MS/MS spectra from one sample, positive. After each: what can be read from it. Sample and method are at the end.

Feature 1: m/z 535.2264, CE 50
strong (>30%): 535.226 [precursor]
medium (5-30%): 70.065 [C4H8N+] 86.060 [C4H8NO+] 464.190 [C19H31KN5O6+ (C3H5NO lost)]
weak (<5%): 181.961 [C5H3KO5+•] 184.206 [C12H26N+] 252.044 476.840 516.004 527.086
Call: [M+K]+ of C22H36N6O7; a weak lead is CC(NC(=O)C1CCCN1C(=O)CNC(=O)C(NC(=O)C1CCCN1C(=O)CN)C(C)C)C(=O)O or something close to it. This ion alone may not settle the call. Eluted at 6.8 min.

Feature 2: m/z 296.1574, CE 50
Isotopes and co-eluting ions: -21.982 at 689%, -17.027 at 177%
strong (>30%): 296.158 [precursor]
medium (5-30%): 93.020 [C5H3NO+•] 98.021 [C2H5NNaO2+ (C10H18N2O2 lost)] 112.112 [C7H14N+ (C5H9N2NaO4 lost)] 150.052 [C6H9NNaO2+ (C6H14N2O2 lost)]
Call: [M+Na]+ of C12H23N3O4; a weak lead is Val-Val-Gly, CC(C)C(N)C(=O)NC(C(=O)NCC(=O)O)C(C)C or something close to it. This ion alone may not settle the call. Eluted at 6.8 min.

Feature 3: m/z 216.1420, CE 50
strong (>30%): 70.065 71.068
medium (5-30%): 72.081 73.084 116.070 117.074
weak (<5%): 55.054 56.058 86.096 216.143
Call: Ion C10H19N2O3+, likely [M+H]+ of C10H18N2O3; structure open. The selected precursor is its M+1 isotope peak. Eluted at 6.8 min.

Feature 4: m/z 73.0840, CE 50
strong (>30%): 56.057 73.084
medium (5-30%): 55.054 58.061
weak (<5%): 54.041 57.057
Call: Composition C4H10N+; not identified further. The selected precursor is its M+1 isotope peak. Eluted at 6.8 min.

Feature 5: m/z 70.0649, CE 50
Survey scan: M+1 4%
strong (>30%): 70.065 [precursor]
weak (<5%): 41.039 [C3H5+ (CH3N lost)] 43.054 [C3H7+ (HCN lost)] 68.049
Call: Composition C4H8N+; not identified further. Eluted at 6.8 min.

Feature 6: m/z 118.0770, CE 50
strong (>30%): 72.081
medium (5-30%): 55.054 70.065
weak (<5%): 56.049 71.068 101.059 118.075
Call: Small ions: 55.054 C4H7+. The spectrum may be mixed. Eluted at 6.8 min.

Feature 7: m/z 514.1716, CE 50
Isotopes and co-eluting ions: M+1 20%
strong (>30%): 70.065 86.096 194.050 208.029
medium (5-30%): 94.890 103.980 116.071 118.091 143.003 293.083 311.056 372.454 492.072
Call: Small ions: 86.096 C5H12N+, 70.065 C4H8N+. Eluted at 6.8 min.

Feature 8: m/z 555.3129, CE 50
strong (>30%): 70.065 [C4H8N+]
medium (5-30%): 84.081 [C5H10N+] 86.060 [C4H8NO+] 86.096 [C5H12N+] 116.071 [C5H10NO2+] 213.123 [C10H17N2O3+] 215.139 [C10H19N2O3+]
Call: Tentative composition C25H43N6O8+. Eluted at 6.8 min.

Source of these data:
Sample origin: Escherichia coli
Mass spectrometer: Thermo Orbitrap Exploris 240
Run details: strain: clinical isolate; material: culture supernatant; time: 2 h; treatment: untreated growth control; timepoint: 2h
Dataset: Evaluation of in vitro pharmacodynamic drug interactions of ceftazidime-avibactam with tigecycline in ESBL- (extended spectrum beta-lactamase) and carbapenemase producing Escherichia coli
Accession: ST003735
